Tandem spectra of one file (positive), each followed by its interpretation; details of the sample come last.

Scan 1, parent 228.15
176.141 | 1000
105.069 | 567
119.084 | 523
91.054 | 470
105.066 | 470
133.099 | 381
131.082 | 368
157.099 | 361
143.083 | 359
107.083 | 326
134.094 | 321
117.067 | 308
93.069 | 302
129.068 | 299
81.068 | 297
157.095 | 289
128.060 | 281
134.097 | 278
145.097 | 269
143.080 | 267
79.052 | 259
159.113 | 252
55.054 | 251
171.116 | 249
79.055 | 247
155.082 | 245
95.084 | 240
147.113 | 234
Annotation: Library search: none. Formula: undetermined. Low-mass fragments fit 55.054 C4H7+. Observed at 27.8 min.

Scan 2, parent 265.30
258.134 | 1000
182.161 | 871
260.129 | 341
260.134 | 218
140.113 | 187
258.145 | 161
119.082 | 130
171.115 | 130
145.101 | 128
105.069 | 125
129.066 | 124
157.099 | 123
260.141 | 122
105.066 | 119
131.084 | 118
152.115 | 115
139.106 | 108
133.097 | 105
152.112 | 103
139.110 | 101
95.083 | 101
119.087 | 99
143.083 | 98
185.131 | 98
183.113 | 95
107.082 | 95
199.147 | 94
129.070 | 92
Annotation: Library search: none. Formula: undetermined. Observed at 27.8 min.

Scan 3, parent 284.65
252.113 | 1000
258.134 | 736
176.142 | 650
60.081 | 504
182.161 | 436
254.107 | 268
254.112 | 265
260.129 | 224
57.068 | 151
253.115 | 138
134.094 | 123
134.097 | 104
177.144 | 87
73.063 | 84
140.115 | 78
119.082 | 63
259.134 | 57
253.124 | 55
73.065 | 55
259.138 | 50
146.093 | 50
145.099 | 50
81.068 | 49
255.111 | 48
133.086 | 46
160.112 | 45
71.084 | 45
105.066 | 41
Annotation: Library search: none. Formula: undetermined. Low-mass fragments fit 73.065 C4H9O+, 60.081 C3H10N+. Observed at 27.8 min.

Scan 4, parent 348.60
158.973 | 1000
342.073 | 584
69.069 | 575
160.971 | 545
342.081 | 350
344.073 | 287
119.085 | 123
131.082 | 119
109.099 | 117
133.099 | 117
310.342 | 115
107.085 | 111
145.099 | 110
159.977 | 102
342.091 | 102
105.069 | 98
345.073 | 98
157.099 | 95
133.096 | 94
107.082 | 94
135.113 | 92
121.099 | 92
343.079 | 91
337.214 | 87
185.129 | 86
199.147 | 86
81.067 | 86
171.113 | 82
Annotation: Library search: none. Formula: undetermined. Low-mass fragments fit 119.085 C9H11+, 107.082 C3H11N2O2+. Observed at 27.8 min.

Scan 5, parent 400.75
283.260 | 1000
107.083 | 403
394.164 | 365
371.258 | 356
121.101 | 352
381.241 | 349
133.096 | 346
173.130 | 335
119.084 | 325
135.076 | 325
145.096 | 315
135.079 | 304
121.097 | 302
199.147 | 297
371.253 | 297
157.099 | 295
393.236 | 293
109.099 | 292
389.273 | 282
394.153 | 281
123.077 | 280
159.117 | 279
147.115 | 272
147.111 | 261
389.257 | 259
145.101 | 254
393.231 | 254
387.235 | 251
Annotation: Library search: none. Formula: undetermined. Low-mass fragments fit 159.117 C12H15+, 121.097 C4H13N2O2+. Observed at 27.8 min.

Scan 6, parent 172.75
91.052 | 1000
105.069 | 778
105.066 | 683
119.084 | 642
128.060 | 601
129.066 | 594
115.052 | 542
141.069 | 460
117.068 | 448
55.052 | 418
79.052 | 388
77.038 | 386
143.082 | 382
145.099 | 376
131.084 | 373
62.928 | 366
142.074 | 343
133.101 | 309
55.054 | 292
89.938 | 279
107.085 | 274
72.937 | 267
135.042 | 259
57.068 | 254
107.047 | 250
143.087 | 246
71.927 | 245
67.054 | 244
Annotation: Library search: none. Formula: undetermined. Observed at 27.8 min.

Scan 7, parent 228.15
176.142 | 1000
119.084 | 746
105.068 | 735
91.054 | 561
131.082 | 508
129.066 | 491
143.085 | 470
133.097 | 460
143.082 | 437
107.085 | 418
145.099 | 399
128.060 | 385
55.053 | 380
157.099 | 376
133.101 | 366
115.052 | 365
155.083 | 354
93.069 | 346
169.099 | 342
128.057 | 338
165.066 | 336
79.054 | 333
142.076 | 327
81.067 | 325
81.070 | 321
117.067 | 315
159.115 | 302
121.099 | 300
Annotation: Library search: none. Formula: undetermined. Low-mass fragments fit 81.070 C6H9+. Observed at 27.8 min.

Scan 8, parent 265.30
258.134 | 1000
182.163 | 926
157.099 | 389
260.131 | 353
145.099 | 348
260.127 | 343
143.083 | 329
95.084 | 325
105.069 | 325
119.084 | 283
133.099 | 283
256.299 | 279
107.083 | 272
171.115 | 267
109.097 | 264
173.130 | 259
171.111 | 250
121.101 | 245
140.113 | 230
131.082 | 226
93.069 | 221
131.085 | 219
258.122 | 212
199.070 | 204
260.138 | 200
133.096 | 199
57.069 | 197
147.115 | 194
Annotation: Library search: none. Formula: undetermined. Observed at 27.8 min.

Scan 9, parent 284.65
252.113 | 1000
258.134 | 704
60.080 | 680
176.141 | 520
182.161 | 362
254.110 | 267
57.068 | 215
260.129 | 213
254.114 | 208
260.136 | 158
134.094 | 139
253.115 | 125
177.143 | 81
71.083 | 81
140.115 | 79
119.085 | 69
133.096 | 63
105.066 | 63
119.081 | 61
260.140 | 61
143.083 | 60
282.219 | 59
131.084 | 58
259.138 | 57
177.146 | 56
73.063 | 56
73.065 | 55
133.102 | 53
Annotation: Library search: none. Formula: undetermined. Low-mass fragments fit 73.065 C4H9O+. Observed at 27.8 min.

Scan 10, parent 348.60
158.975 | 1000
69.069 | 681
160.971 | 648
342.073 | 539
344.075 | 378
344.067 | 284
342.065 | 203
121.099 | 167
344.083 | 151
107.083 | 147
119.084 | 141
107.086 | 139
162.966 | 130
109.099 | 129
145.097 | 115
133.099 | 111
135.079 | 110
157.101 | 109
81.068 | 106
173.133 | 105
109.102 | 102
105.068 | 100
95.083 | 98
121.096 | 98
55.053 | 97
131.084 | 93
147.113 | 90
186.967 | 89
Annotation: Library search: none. Formula: undetermined. Low-mass fragments fit 147.113 C6H15N2O2+. Observed at 27.8 min.

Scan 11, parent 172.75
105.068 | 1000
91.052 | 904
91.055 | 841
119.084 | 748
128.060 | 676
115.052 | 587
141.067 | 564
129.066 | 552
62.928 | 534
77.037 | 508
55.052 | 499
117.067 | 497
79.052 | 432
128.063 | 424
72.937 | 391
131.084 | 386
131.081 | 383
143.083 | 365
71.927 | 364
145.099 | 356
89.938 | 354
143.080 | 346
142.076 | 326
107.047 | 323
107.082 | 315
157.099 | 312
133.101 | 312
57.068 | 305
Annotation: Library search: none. Formula: undetermined. Observed at 27.8 min.

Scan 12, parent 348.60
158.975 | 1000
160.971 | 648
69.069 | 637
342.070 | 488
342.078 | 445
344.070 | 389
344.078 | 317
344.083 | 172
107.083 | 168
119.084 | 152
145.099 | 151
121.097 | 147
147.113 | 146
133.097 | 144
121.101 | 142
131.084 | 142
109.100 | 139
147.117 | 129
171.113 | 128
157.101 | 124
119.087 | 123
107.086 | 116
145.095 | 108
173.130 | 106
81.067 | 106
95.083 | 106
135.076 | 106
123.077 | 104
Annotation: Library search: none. Formula: undetermined. Low-mass fragments fit 147.117 C11H15+, 147.113 C6H15N2O2+, 121.097 C4H13N2O2+. Observed at 27.8 min.

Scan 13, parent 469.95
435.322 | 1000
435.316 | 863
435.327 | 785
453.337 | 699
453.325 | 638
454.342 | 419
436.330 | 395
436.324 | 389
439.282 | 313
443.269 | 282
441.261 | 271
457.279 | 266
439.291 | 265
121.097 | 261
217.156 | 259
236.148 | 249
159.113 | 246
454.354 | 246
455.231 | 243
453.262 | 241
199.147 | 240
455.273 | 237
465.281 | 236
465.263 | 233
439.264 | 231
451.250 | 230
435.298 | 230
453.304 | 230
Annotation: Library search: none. Formula: undetermined. Low-mass fragments fit 159.113 C7H15N2O2+, 121.097 C4H13N2O2+. Observed at 27.8 min.

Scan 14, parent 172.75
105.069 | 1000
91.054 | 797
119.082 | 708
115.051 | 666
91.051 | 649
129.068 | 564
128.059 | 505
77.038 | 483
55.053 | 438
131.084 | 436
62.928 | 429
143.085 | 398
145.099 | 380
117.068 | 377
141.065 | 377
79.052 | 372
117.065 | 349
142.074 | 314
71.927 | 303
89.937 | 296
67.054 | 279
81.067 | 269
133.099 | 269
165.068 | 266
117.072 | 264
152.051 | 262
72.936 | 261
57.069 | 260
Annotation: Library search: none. Formula: undetermined. Observed at 27.8 min.

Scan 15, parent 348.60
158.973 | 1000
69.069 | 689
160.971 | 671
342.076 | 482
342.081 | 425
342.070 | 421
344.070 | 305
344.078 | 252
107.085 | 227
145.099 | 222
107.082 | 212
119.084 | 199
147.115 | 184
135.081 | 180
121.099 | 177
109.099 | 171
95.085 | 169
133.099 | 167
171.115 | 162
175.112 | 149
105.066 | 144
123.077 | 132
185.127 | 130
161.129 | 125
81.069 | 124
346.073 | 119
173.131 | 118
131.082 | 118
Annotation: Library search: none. Formula: undetermined. Low-mass fragments fit 135.081 C9H11O+, 107.082 C3H11N2O2+, 105.066 C3H9N2O2+, 95.085 C7H11+. Observed at 27.8 min.

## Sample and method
Study organism: Water
Preparation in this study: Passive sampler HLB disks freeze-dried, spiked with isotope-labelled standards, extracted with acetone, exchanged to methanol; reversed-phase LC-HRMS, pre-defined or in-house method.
Method: in-house method, reversed-phase LC-HRMS
Material: river water passive sampler extract
